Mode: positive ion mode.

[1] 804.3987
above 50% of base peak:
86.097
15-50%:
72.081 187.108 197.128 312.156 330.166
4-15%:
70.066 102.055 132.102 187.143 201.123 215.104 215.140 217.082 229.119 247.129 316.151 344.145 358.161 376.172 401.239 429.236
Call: Small ions: 132.102 C6H14NO2+, 102.055 C4H8NO2+, 86.097 C5H12N+, 72.081 C4H10N+, 70.066 C4H8N+. Elutes at 2.9 min.

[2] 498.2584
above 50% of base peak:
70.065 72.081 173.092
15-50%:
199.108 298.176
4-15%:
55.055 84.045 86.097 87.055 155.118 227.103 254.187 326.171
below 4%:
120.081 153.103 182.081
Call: Small ions: 173.092 C7H13N2O3+, 155.118 C8H15N2O+, 87.055 C3H7N2O+, 86.097 C5H12N+, 72.081 C4H10N+, 70.065 C4H8N+. Elutes at 2.9 min.

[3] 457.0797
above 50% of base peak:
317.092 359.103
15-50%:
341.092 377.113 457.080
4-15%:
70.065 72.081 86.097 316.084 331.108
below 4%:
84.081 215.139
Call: Precursor loses HPO3 to 377.113, H3PO4 to 359.103. Small ions: 86.097 C5H12N+, 72.081 C4H10N+, 70.065 C4H8N+. Tentative formulas, best first: C22H18ClN2O7+ 0.15. Elutes at 3.0 min.

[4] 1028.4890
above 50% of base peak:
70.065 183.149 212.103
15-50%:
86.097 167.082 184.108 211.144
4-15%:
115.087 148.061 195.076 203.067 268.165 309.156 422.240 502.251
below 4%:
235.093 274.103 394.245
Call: Small ions: 167.082 C8H11N2O2+, 148.061 C5H10NO4+, 115.087 C5H11N2O+, 86.097 C5H12N+, 70.065 C4H8N+. Elutes at 3.0 min.

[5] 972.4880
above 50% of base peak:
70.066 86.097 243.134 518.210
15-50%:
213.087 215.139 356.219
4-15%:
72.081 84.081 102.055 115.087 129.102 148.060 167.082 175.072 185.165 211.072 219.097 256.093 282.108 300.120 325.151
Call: Small ions: 167.082 C8H11N2O2+, 148.060 C5H10NO4+, 129.102 C6H13N2O+, 115.087 C5H11N2O+, 102.055 C4H8NO2+, 86.097 C5H12N+, 72.081 C4H10N+, 70.066 C4H8N+. Elutes at 3.0 min.

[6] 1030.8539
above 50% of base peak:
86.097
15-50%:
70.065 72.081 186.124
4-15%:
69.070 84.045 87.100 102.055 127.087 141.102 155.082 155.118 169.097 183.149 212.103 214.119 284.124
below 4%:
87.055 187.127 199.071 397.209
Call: Small ions: 169.097 C8H13N2O2+, 155.082 C7H11N2O2+, 141.102 C7H13N2O+, 127.087 C6H11N2O+, 102.055 C4H8NO2+, 86.097 C5H12N+, 72.081 C4H10N+, 70.065 C4H8N+, 69.070 C5H9+. Elutes at 3.0 min.

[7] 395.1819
above 50% of base peak:
378.155 [C19H24NO7+ (NH3 lost)]
15-50%:
236.116 [C12H16N2O3+•] 304.118 [C16H18NO5+ (C3H9NO2 lost)]
4-15%:
220.097 [C12H14NO3+ (C7H13NO4 lost)] 235.108 [C12H15N2O3+ (C7H12O4 lost)] 248.092 [C13H14NO4+ (C6H13NO3 lost)] 249.076 [C13H13O5+ (C6H14N2O2 lost)] 332.149 [C18H22NO5+ (CH5NO2 lost)] 333.181 [C18H25N2O4+ (CH2O3 lost)] 334.165 [C18H24NO5+ (CH3NO2 lost)] 377.171 [C19H25N2O6+ (H2O lost)] 395.181 [C19H27N2O7+ precursor]
below 4%:
177.102 248.055 266.103 289.191
Call: Tentative composition C19H27N2O7+. Estimated probability 0.84. Elutes at 3.3 min.

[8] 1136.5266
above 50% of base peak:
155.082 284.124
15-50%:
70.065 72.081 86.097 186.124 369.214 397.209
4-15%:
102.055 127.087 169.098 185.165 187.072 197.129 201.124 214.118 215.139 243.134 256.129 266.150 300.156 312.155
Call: Small ions: 155.082 C7H11N2O2+, 127.087 C6H11N2O+, 102.055 C4H8NO2+, 86.097 C5H12N+, 72.081 C4H10N+, 70.065 C4H8N+. Elutes at 3.3 min.

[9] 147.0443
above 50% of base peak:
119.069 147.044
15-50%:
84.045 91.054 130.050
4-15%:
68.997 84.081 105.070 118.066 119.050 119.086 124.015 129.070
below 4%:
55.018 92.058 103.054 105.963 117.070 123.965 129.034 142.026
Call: Composition C9H7O2+; not identified further. Elutes at 3.3 min.

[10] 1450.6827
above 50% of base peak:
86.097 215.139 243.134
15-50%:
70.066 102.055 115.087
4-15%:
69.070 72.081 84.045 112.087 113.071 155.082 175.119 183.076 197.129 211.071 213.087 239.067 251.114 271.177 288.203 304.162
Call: Small ions: 115.087 C5H11N2O+, 113.071 C5H9N2O+, 112.087 C5H10N3+, 102.055 C4H8NO2+, 86.097 C5H12N+, 84.045 C4H6NO+, 72.081 C4H10N+, 70.066 C4H8N+. Elutes at 3.3 min.

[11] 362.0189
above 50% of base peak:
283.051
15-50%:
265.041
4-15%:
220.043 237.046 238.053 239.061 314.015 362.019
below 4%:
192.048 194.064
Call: Tentative formulas, best first: C16H13ClN3OS2+ 0.14. Elutes at 3.3 min.

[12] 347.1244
above 50% of base peak:
128.071 [C6H10NO2+] 283.108 [C16H15N2O3+ (CH2O2 + H2O lost)]
15-50%:
82.065 [C5H8N+] 84.081 [C5H10N+] 240.102 [C15H14NO2+ (C2H5NO4 lost)] 266.081 [C16H12NO3+ (CH7NO3 lost)] 303.134 [C16H19N2O4+ (CO2 lost)] 311.103 [C17H15N2O4+ (2 H2O lost)] 329.113 [C17H17N2O5+ (H2O lost)]
4-15%:
72.081 [C4H10N+] 120.081 [C8H10N+] 202.050 [C11H8NO3+ (C6H11NO3 lost)] 211.051 [C12H7N2O2+ (C5H12O4 lost)] 240.066 [C14H10NO3+ (C3H9NO3 lost)] 265.098 [C16H13N2O2+ (CH6O4 lost)] 284.092 [C16H14NO4+ (CH5NO2 lost)]
below 4%:
130.086 242.118
Call: C17H19N2O6+; most likely C17H18N2O6 as [M+H]+. No structure assigned. Estimated probability 0.71. Elutes at 3.4 min.

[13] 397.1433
above 50% of base peak:
130.050 [C5H8NO3+]
15-50%:
84.045 [C4H6NO+] 104.053 [C4H10NS+] 150.058 [C5H12NO2S+] 168.066 [C8H10NO3+] 216.069 [C9H14NO3S+ (C9H11NO3 lost)]
4-15%:
56.050 [C3H6N+] 91.054 [C7H7+] 122.060 [C7H8NO+] 133.032 [C5H9O2S+] 136.076 [C8H10NO+] 164.038 [C5H10NO3S+] 170.064 [C8H12NOS+] 261.091 [C10H17N2O4S+ (C8H8O2 lost)] 279.101 [C10H19N2O5S+ (C8H6O lost)]
below 4%:
61.011 70.066 86.097 122.027 131.017 248.092 303.134
Call: Tentative composition C18H25N2O6S+. Likely class: Carboxylic acids and derivatives. Estimated probability 0.55. Elutes at 3.4 min.

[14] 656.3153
above 50% of base peak:
86.097 [C5H12N+]
15-50%:
102.055 [C4H8NO2+] 329.098 [C13H17N2O8+] 442.183 [C19H28N3O9+]
4-15%:
69.070 [C5H9+] 70.066 [C4H8N+] 72.081 [C4H10N+] 84.045 [C4H6NO+] 116.071 [C5H10NO2+] 215.139 [C10H19N2O3+] 414.188 [C18H28N3O8+]
below 4%:
172.060 241.083 311.087
Call: C29H46N5O12+; most likely C29H45N5O12 as [M+H]+. No structure assigned. Estimated probability 0.76. Elutes at 3.4 min.

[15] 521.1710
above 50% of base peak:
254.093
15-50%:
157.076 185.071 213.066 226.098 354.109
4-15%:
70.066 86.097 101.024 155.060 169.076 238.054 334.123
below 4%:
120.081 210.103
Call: Small ions: 157.076 C10H9N2+, 86.097 C5H12N+, 70.066 C4H8N+. Elutes at 3.4 min.

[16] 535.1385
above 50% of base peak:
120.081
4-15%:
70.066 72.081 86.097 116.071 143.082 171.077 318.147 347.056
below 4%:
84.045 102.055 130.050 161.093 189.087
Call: Small ions: 171.077 C7H11N2O3+, 120.081 C8H10N+, 116.071 C5H10NO2+, 86.097 C5H12N+, 72.081 C4H10N+, 70.066 C4H8N+. Elutes at 3.5 min.

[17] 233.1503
above 50% of base peak:
74.060 [C3H8NO+ (C7H13NO3 lost)]
15-50%:
86.097 [C5H12N+ (C5H9NO4 lost)] 132.102 [C6H14NO2+ (C4H7NO2 lost)]
4-15%:
56.050 [C3H6N+ (C7H15NO4 lost)] 187.144 [C9H19N2O2+ (CH2O2 lost)] 215.139 [C10H19N2O3+ (H2O lost)] 233.150 [C10H21N2O4+ precursor]
Call: C10H21N2O4+; most likely C10H20N2O4 as [M+H]+. No structure assigned. Estimated probability 0.99. Elutes at 3.5 min.
Possible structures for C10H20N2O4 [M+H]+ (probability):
  Threonylleucine, CC(C)CC(NC(=O)C(N)C(C)O)C(=O)O, p=30%
  Thr-Ile, CCC(C)C(NC(=O)C(N)C(C)O)C(=O)O, p=10%
  none of these, p=60%

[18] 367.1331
above 50% of base peak:
273.124 [C15H17N2O3+ (C2H6O2S lost)] 367.133 [C17H23N2O5S+ precursor]
15-50%:
206.105 [C11H14N2O2+•] 245.129 [C14H17N2O2+ (C3H6O3S lost)] 321.127 [C16H21N2O3S+ (CH2O2 lost)]
4-15%:
133.032 [C5H9O2S+] 199.123 [C13H15N2+ (C4H8O5S lost)] 235.108 [C12H15N2O3+ (C5H8O2S lost)] 293.132 [C15H21N2O2S+ (C2H2O3 lost)] 339.138 [C16H23N2O4S+ (CO lost)]
below 4%:
89.042 220.097 [C12H14NO3+ (C5H9NO2S lost)] 227.118 [C14H15N2O+ (C3H8O4S lost)] 295.148 323.142 349.123
Call: Tentative composition C17H23N2O5S+. Another ion of the same compound would help confirm this. Estimated probability 0.62. Elutes at 3.5 min.

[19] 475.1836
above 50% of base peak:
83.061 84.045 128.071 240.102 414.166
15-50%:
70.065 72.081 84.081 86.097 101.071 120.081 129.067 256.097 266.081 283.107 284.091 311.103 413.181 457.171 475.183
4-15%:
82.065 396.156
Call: Small ions: 128.071 C6H10NO2+, 120.081 C8H10N+, 101.071 C4H9N2O+, 86.097 C5H12N+, 84.081 C5H10N+, 84.045 C4H6NO+, 83.061 C4H7N2+, 82.065 C5H8N+, 72.081 C4H10N+, 70.065 C4H8N+. Tentative formulas, best first: C22H27N4O8+ 0.27. Elutes at 3.5 min.

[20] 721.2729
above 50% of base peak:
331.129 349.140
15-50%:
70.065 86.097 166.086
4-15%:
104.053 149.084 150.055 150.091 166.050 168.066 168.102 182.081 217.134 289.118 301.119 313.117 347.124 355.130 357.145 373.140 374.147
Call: Small ions: 168.066 C8H10NO3+, 150.091 C9H12NO+, 86.097 C5H12N+, 70.065 C4H8N+. Elutes at 3.6 min.

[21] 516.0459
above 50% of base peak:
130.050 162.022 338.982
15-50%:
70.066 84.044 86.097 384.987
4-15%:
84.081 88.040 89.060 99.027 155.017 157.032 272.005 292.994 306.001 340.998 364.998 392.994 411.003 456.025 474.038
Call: Precursor loses C2H4O2 to 456.025. Small ions: 130.050 C5H8NO3+, 89.060 C4H9O2+, 88.040 C3H6NO2+, 86.097 C5H12N+, 84.081 C5H10N+, 84.044 C4H6NO+, 70.066 C4H8N+. Elutes at 3.6 min.

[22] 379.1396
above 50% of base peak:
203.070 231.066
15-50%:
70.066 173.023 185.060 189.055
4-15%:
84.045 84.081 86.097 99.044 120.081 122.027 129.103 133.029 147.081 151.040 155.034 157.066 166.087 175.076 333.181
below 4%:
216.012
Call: Small ions: 166.087 C9H12NO2+, 155.034 C7H7O4+, 129.103 C6H13N2O+, 120.081 C8H10N+, 99.044 C5H7O2+, 86.097 C5H12N+, 84.081 C5H10N+, 70.066 C4H8N+. Elutes at 3.6 min.

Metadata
Source given for the study: Bacteria
Instrument: Q Exactive
Study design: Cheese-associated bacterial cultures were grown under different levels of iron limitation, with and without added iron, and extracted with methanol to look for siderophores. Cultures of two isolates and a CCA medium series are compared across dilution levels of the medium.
Strain: JB182
Treatment: iron added
Title: Cheese culture extracts 20190516
Keywords: cheese, bacteria, siderophore
Repository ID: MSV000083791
